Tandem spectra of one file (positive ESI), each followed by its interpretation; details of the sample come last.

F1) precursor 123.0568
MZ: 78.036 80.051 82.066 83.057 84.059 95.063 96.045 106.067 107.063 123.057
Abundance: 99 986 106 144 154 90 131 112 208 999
Precursor loses HNCO to 80.051, CH3NO to 78.036. By mass alone: 80.051 C5H6N+. RT = 438 s

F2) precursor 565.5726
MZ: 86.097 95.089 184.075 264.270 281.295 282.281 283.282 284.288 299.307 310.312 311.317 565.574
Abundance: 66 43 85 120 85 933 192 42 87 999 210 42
[M+H]+ of C36H72N2O2; probably N-[2-(hexadecanoylamino)ethyl]octadecanamide, CCCCCCCCCCCCCCCCCC(=O)NCCNC(=O)CCCCCCCCCCCCCCC or a near isomer. Class: Fatty Acyls. RT = 407 s.
Peaks:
- 86.097 = C5H12N+
- 264.270 = C18H34N+
- 281.295 = C18H37N2+
- 282.281 = C18H36NO+
- 299.307 = C18H39N2O+
- 310.312 = C20H40NO+
- 565.574 = precursor
Candidates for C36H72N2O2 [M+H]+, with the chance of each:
- 0.76 N-[2-(hexadecanoylamino)ethyl]octadecanamide, CCCCCCCCCCCCCCCCCC(=O)NCCNC(=O)CCCCCCCCCCCCCCC
- 0.24 not listed

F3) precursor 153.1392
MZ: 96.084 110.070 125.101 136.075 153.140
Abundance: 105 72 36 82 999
Ion formula probably C9H17N2+. RT = 392 s

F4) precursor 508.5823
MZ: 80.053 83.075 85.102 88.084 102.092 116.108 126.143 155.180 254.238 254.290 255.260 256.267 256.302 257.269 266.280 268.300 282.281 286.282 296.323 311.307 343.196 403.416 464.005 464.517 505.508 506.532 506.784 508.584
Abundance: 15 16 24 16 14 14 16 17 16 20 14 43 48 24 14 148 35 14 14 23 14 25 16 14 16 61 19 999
Ion formula probably C35H74N+. RT = 419 s

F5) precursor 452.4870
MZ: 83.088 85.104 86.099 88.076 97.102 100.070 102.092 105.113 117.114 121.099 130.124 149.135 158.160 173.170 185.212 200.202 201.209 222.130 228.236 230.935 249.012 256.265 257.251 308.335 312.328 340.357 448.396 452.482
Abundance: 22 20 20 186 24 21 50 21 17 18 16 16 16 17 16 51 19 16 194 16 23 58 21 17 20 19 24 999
Ion C30H62NO+, likely [M+H]+ of C30H61NO; structure open. This scan alone may not settle the call. RT = 389 s.
Peaks:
- 88.076 = C4H10NO+
- 97.102 = C7H13+
- 102.092 = C5H12NO+
- 130.124 = C7H16NO+
- 200.202 = C12H26NO+
- 256.265 = C16H34NO+
- 308.335 = C21H42N+
- 312.328 = C20H42NO+
- 340.357 = C22H46NO+
- 452.482 = precursor
Candidates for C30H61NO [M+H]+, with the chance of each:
- 0.19 N-hexadecyltetradecanamide, CCCCCCCCCCCCCCCCNC(=O)CCCCCCCCCCCCC
- 0.15 N-octadecyldodecanamide, CCCCCCCCCCCCCCCCCCNC(=O)CCCCCCCCCCC
- 0.10 N-tetradecylhexadecanamide, CCCCCCCCCCCCCCCC(=O)NCCCCCCCCCCCCCC
- 0.05 N-dodecyloctadecanamide, CCCCCCCCCCCCCCCCCC(=O)NCCCCCCCCCCCC
- 0.51 not listed

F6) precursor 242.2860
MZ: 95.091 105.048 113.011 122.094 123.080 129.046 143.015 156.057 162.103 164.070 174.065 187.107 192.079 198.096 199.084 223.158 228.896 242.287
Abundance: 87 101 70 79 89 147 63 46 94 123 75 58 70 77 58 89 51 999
Ion formula C16H36N+; adduct and structure open. This scan alone may not settle the call. RT = 428 s

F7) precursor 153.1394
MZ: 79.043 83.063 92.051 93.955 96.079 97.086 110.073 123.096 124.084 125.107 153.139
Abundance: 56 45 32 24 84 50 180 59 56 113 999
Ion formula C9H17N2+; adduct and structure open. This scan alone may not settle the call. RT = 442 s

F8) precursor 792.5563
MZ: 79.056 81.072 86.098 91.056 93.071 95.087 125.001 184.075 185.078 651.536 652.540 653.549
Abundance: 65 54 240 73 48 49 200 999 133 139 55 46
Ion formula probably C45H79NO8P+. This scan alone may not settle the call. RT = 376 s.
Peaks:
- 79.056 = C6H7+
- 81.072 = C6H9+
- 86.098 = C5H12N+
- 91.056 = C7H7+
- 93.071 = C7H9+
- 95.087 = C7H11+

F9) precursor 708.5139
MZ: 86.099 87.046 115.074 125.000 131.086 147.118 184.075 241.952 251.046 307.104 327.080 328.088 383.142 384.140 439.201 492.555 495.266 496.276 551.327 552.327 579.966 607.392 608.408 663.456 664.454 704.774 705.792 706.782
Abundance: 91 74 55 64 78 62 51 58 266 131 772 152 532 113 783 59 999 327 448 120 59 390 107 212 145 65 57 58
Precursor loses C2H7N to 663.456. By mass alone: 147.118 C11H15+, 131.086 C10H11+, 87.046 C4H7O2+. RT = 450 s

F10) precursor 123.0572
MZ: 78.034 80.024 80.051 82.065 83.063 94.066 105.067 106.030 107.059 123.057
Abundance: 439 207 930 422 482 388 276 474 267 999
Precursor loses NH3 to 106.030, HNCO to 80.051. By mass alone: 80.051 C5H6N+. RT = 400 s

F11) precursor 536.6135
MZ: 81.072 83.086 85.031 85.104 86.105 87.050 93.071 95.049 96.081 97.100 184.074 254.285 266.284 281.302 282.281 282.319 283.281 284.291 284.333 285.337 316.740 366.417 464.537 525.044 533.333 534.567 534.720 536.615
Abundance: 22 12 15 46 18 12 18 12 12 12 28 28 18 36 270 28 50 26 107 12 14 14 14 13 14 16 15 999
Ion formula probably C37H78N+. This scan alone may not settle the call. RT = 400 s

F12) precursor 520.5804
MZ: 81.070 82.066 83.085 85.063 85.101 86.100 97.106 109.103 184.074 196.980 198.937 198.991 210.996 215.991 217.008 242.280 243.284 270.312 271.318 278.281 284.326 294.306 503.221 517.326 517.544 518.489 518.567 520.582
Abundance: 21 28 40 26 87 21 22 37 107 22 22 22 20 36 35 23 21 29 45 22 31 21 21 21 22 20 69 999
By mass alone: 109.103 C8H13+, 85.101 C6H13+, 83.085 C6H11+. RT = 390 s

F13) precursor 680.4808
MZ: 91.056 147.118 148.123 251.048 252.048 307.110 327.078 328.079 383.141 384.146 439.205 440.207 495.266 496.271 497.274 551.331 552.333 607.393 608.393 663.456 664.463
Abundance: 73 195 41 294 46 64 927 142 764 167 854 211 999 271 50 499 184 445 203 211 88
Ion formula probably C42H67NO4P+. Class: Organic phosphoric acids and derivatives. RT = 420 s.
Peaks:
- 147.118 = C11H15+
- 251.048 = C12H12O4P+
- 327.078 = C18H16O4P+
- 383.141 = C22H24O4P+
- 439.205 = C26H32O4P+
- 495.266 = C30H40O4P+
- 551.331 = C34H48O4P+
- 607.393 = C38H56O4P+ loss of C4H11N
- 608.393 = C37H55NO4P+ loss of C5H12
- 663.456 = C42H64O4P+ loss of NH3

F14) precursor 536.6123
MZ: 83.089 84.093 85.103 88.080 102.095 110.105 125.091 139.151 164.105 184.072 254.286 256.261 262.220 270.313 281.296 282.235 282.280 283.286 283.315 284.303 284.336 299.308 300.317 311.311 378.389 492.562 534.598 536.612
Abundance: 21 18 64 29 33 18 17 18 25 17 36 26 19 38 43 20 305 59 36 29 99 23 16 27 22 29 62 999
Ion formula probably C37H78N+. This scan alone may not settle the call. RT = 436 s

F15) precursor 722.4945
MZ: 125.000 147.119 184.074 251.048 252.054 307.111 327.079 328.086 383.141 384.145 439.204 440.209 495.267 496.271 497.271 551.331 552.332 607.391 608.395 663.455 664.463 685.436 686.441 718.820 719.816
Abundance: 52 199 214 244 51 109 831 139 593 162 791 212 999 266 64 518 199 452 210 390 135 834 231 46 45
Ion formula probably C37H73NO10P+. This scan alone may not settle the call. RT = 420 s

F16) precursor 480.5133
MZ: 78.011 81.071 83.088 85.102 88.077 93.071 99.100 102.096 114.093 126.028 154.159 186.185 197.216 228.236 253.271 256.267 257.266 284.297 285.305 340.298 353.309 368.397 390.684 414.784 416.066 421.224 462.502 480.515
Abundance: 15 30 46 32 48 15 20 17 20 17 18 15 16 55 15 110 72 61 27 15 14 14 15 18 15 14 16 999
Ion formula probably C32H66NO+. RT = 449 s

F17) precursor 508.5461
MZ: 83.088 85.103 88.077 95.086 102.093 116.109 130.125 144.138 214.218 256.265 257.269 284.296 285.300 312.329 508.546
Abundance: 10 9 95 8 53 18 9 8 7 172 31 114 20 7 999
Tentatively N-octadecylhexadecanamide, CCCCCCCCCCCCCCCCCCNC(=O)CCCCCCCCCCCCCCC or a related isomer (C34H69NO, [M+H]+). Class: Fatty Acyls. RT = 445 s.
Peaks:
- 83.088 = C6H11+
- 85.103 = C6H13+
- 88.077 = C4H10NO+
- 95.086 = C7H11+
- 102.093 = C5H12NO+
- 116.109 = C6H14NO+
- 144.138 = C8H18NO+
- 214.218 = C13H28NO+
- 256.265 = C16H34NO+
- 284.296 = C18H38NO+
- 312.329 = C20H42NO+
- 508.546 = precursor
Candidates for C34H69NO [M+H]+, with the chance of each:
- 0.51 N-octadecylhexadecanamide, CCCCCCCCCCCCCCCCCCNC(=O)CCCCCCCCCCCCCCC
- 0.10 N-hexadecyloctadecanamide, CCCCCCCCCCCCCCCCCC(=O)NCCCCCCCCCCCCCCCC
- 0.39 not listed

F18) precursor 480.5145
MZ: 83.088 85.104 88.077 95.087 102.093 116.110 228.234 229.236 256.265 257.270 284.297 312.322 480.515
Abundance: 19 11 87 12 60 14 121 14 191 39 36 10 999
Ion C32H66NO+, likely [M+H]+ of C32H65NO; structure open. Class: Fatty Acyls. RT = 413 s.
Peaks:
- 88.077 = C4H10NO+
- 95.087 = C7H11+
- 102.093 = C5H12NO+
- 228.234 = C14H30NO+
- 256.265 = C16H34NO+
- 284.297 = C18H38NO+
- 480.515 = precursor
Candidates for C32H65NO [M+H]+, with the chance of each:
- 0.30 N-hexadecylhexadecanamide, CCCCCCCCCCCCCCCCNC(=O)CCCCCCCCCCCCCCC
- 0.29 N-octadecyltetradecanamide, CCCCCCCCCCCCCCCCCCNC(=O)CCCCCCCCCCCCC
- 0.03 N-tetradecyloctadecanamide, CCCCCCCCCCCCCCCCCC(=O)NCCCCCCCCCCCCCC
- 0.38 not listed

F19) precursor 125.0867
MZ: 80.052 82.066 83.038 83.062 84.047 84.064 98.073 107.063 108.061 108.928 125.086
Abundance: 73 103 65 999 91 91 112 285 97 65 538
Not annotated. RT = 433 s

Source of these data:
Organism or sample type: Mus musculus
Instrument: maXis
This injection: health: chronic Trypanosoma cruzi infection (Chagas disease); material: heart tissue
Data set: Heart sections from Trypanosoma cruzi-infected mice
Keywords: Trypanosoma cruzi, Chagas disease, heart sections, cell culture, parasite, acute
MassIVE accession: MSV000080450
